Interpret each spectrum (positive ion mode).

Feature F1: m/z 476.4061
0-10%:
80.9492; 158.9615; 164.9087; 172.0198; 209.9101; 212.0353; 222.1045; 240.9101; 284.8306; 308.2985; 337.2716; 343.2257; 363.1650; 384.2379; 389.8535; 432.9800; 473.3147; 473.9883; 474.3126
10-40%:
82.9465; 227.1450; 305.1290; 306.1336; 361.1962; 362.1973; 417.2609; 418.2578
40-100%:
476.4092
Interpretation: Tentative composition C28H55NNaO3+. Another ion of the same compound would help confirm this. Retention 8.2 min.

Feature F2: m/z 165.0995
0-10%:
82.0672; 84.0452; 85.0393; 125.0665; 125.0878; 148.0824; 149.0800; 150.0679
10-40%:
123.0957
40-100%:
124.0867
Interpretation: Small ions: 85.0393 C3H5N2O+, 84.0452 C4H6NO+. Retention 10.1 min.

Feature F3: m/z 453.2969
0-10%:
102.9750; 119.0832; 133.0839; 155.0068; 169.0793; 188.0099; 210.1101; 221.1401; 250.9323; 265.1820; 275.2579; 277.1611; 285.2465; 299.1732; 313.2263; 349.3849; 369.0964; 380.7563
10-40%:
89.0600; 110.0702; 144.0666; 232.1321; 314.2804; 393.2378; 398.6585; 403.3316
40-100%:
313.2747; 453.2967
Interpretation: Tentative composition C22H46O7P+. (p = 0.62). Retention 6.5 min.
Peak assignments: m/z 453.2967 precursor; m/z 393.2378 C19H38O6P+ (loss of C3H8O); m/z 313.2747 C19H37O3+; m/z 275.2579 C16H35O3+; m/z 89.0600 C4H9O2+
Ranked candidates for C22H45O7P [M+H]+: 39% CCCCCCCCCCCCCCCC(=O)OCC(O)COP(=O)(O)OCCC; 61% none of these

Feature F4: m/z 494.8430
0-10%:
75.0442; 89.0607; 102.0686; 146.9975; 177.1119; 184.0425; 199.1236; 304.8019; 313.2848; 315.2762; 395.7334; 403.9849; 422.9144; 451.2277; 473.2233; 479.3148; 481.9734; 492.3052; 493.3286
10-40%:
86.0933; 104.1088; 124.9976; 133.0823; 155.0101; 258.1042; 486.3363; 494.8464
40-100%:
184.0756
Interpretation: Small ions: 89.0607 C4H9O2+, 75.0442 C3H7O2+. Retention 6.5 min.

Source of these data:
Species: Homo sapiens
Mass spectrometer: impact
Clinical group: healthy
Time: day 24
Method: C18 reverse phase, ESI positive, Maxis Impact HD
Extract: ethanol-water (9:1)
Material: feces
Data set: Malawi Legume Study
MassIVE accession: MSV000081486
